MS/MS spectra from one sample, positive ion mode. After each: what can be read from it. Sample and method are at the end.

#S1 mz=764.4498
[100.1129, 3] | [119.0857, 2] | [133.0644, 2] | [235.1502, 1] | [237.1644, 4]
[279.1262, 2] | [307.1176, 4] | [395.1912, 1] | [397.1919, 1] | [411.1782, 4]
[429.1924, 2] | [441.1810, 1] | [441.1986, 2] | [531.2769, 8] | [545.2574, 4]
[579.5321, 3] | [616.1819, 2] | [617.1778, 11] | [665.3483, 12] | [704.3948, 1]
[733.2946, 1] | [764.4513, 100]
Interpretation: Small ions: 119.0857 C9H11+, 100.1129 C6H14N+. RT = 258 s

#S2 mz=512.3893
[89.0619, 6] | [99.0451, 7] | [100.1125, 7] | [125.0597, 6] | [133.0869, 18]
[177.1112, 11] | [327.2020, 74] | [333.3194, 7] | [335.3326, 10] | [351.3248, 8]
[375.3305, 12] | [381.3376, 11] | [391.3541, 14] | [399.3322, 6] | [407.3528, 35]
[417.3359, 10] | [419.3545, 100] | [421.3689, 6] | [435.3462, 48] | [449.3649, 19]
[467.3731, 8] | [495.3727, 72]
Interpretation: Small ions: 133.0869 C6H13O3+, 100.1125 C6H14N+, 99.0451 C5H7O2+. RT = 291 s

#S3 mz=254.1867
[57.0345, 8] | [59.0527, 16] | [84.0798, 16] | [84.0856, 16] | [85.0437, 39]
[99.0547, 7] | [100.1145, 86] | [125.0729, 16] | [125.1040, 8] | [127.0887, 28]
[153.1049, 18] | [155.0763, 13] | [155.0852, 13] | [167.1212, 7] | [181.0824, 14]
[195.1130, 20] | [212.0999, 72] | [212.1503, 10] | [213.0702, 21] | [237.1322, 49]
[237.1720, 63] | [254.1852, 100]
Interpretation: Neutral losses: C3H9N to 195.1130. Small ions: 99.0547 C4H7N2O+, 57.0345 C3H5O+. RT = 303 s

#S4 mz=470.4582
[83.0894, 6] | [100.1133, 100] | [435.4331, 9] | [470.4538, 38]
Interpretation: Ion formula probably C29H60NO3+. RT = 306 s

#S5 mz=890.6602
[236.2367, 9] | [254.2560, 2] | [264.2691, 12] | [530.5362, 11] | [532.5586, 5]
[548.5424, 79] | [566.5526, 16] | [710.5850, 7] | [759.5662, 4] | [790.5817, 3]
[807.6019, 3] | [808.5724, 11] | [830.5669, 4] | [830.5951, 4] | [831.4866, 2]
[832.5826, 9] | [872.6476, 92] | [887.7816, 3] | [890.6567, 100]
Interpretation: Ion C48H92NO13+, likely [M+H]+ of C48H91NO13; structure open. A better scan would help confirm this. RT = 389 s.
Peak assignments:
236.2367 = C16H30N+
264.2691 = C18H34N+
548.5424 = C36H70NO2+
566.5526 = C36H72NO3+
808.5724 = C46H80O11+•
830.5951 = C45H84NO12+ loss of C3H8O
832.5826 = C44H82NO13+ loss of C4H10
872.6476 = C48H90NO12+ loss of H2O
890.6567 = C48H92NO13+ precursor

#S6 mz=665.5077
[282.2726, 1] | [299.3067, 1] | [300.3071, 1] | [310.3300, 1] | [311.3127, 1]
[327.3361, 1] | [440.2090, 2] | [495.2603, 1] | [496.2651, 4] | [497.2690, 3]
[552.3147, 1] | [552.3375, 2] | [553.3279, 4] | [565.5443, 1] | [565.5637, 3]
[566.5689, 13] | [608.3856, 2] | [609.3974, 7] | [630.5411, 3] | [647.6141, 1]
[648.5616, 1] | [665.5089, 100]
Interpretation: Ion formula probably C41H70NaO5+. This ion alone may not settle the call. RT = 456 s

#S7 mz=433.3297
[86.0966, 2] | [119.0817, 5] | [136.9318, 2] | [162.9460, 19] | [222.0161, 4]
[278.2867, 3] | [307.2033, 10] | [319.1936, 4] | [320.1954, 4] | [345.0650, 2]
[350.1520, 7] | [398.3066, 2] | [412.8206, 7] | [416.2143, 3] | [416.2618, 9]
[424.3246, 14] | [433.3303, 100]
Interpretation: Small ions: 119.0817 C4H11N2O2+, 86.0966 C5H12N+. RT = 475 s

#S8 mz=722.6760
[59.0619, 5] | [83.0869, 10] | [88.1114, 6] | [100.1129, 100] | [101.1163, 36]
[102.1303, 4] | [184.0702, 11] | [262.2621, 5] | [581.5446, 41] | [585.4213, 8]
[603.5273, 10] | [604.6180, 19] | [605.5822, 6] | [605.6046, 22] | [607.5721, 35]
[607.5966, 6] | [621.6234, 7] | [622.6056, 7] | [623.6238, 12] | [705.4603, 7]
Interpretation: Small ions: 100.1129 C6H14N+, 88.1114 C5H14N+. RT = 480 s

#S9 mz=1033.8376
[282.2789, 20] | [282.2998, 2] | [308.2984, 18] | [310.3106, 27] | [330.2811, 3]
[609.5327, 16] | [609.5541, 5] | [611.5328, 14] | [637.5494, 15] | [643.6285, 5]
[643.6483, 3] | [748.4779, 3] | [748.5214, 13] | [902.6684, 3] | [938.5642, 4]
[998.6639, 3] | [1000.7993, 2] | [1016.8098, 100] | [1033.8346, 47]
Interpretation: Ion formula probably C61H114N2O8P+. RT = 520 s.
Peak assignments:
282.2789 = C18H36NO+
310.3106 = C20H40NO+
1016.8098 = C61H111NO8P+ loss of NH3
1033.8346 = C61H114N2O8P+ precursor
Candidates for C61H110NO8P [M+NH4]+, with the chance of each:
14% CCC=CCC=CCC=CCC=CCC=CCCCCCCCCCCCCCCCCCCCCCC(=O)OCC(O)COP(=O)(O)OCCNC(=O)CCCCCCCCCC=CCCCCCC
12% CCCCC=CCCCCCCCCCCCCOCC(COP(=O)(O)OCCNC(=O)CCCCCCCCCC=CCCCCCC)OC(=O)CCCC=CCC=CCC=CCC=CCCCCC
74% not listed

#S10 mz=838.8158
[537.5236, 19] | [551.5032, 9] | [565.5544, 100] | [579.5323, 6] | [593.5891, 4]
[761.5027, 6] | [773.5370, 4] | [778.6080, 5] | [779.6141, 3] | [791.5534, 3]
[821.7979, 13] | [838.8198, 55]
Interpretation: Ion formula probably C53H106NO5+. What was isolated is the M+2 isotope of that ion. RT = 667 s

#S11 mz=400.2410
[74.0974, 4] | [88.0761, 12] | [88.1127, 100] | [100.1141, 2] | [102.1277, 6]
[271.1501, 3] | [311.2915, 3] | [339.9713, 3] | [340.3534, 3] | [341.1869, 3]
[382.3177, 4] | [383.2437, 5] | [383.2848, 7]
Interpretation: Small ions: 102.1277 C6H16N+, 88.1127 C5H14N+, 88.0761 C4H10NO+. RT = 684 s

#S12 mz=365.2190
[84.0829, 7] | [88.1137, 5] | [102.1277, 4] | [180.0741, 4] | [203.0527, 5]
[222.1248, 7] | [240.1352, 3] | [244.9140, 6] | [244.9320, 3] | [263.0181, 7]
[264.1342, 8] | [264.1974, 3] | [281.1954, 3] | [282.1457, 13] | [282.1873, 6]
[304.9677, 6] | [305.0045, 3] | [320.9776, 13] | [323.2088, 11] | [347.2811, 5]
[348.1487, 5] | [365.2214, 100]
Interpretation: Neutral losses: C2H2O to 323.2088. Small ions: 102.1277 C6H16N+. RT = 696 s

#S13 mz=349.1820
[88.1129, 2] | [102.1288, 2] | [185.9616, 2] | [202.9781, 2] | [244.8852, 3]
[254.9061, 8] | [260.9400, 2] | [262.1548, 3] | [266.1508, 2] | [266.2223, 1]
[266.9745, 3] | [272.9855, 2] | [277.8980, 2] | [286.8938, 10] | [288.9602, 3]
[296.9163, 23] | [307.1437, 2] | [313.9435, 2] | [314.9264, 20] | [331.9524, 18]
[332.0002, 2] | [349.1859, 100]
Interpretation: Small ions: 102.1288 C6H16N+, 88.1129 C5H14N+. RT = 718 s

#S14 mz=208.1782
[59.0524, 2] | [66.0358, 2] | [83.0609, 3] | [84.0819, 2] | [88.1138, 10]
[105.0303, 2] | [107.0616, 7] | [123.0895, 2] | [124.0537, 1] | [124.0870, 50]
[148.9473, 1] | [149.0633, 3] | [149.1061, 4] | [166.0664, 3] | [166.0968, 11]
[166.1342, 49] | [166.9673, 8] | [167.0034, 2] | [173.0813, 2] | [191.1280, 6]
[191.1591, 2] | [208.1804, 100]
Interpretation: Unassigned. RT = 750 s

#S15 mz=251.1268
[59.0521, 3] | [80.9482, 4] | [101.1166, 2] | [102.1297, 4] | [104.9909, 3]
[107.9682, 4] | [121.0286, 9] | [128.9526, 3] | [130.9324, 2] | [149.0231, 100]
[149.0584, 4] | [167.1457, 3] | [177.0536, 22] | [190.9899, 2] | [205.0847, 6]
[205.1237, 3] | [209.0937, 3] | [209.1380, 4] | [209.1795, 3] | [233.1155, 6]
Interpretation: Candidate ion formulas, none certain: C14H19O4+, score 0.39. RT = 771 s

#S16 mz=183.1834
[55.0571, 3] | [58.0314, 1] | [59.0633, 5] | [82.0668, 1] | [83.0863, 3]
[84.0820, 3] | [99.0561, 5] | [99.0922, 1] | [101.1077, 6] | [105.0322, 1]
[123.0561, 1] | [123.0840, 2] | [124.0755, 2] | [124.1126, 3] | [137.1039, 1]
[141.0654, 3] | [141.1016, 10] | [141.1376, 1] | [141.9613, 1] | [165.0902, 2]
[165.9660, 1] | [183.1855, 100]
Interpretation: Unassigned. RT = 788 s

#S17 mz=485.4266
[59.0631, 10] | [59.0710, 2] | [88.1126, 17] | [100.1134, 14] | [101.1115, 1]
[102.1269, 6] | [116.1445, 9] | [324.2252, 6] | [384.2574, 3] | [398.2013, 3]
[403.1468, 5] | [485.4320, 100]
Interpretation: Small ions: 116.1445 C7H18N+, 102.1269 C6H16N+, 88.1126 C5H14N+. RT = 809 s

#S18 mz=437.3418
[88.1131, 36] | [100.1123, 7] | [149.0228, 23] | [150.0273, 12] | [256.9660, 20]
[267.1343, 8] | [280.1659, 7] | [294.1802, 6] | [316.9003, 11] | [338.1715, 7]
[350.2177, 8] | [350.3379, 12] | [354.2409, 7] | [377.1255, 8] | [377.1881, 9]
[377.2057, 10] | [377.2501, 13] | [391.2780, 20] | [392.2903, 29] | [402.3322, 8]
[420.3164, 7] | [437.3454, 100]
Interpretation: Neutral losses: NH3 to 420.3164. Small ions: 100.1123 C6H14N+, 88.1131 C5H14N+. RT = 817 s

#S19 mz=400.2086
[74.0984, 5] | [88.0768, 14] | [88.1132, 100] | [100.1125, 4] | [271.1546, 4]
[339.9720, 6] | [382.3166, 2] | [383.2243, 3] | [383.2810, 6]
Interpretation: Small ions: 88.1132 C5H14N+, 88.0768 C4H10NO+. Candidate ion formulas, none certain: C18H30N3O7+, score 0.10. RT = 894 s

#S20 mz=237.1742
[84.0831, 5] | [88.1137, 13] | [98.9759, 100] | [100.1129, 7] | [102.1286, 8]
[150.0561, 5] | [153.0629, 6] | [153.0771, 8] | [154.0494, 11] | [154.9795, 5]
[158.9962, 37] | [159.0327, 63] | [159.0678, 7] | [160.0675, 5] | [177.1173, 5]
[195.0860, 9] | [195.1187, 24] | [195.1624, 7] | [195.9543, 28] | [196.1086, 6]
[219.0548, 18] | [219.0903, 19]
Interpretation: Small ions: 102.1286 C6H16N+, 100.1129 C6H14N+. RT = 896 s

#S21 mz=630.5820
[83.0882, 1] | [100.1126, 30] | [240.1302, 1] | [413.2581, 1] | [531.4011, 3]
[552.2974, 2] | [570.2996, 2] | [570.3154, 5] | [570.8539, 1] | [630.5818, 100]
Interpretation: Small ions: 100.1126 C6H14N+. Candidate ion formulas, none certain: C41H76NO3+, score 0.43. RT = 905 s

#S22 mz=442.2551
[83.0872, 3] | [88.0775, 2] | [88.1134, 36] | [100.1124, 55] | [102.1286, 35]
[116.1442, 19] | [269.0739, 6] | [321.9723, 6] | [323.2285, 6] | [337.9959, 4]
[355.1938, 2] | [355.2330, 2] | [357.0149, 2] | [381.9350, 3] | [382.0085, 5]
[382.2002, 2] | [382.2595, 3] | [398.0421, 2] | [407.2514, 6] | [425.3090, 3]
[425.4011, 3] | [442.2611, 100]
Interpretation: Small ions: 116.1442 C7H18N+, 102.1286 C6H16N+, 100.1124 C6H14N+. RT = 921 s

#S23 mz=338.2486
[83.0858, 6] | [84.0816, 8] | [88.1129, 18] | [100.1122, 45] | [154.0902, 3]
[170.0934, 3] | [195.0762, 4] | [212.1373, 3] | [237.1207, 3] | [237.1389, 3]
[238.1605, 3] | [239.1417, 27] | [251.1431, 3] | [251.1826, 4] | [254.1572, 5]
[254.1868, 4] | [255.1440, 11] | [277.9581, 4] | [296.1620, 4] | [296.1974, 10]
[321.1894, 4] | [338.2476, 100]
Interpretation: Small ions: 100.1122 C6H14N+, 88.1129 C5H14N+, 84.0816 C5H10N+, 83.0858 C6H11+. RT = 1000 s

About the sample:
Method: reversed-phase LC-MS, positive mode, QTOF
Run type: pooled QC
Dataset: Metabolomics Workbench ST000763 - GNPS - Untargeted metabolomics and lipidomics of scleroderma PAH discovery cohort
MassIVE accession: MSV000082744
